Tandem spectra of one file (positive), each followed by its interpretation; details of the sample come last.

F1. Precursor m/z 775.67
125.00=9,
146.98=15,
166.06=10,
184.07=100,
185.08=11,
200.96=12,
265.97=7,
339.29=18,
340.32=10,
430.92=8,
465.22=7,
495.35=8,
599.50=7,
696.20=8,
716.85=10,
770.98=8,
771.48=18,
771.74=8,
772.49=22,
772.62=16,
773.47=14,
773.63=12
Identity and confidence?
Probably SM 39:0;O2, C44H91N2O6P, as [M+H]+. Observed at 9.9 min.

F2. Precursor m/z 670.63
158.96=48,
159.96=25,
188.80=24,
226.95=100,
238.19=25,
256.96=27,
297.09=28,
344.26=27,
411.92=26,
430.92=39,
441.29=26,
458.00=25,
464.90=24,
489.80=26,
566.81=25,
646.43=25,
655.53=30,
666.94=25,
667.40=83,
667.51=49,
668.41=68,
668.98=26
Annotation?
Reads as inorganic or metal-containing ion. Observed at 11.0 min.

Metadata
Study organism: Homo sapiens
Instrument: maXis
Study design: Tandem MS dataset of lung samples from cystic fibrosis patients, extracted with ethyl acetate or methanol. The design compares the two extraction solvents across samples.
Preparation in this study: Samples extracted with ethyl acetate or methanol; analysed by LC-MS/MS on a maXis qTOF instrument.
Extract: ethyl acetate
Clinical group: cystic fibrosis
Project: Lung cysticFibrosis tandemMS
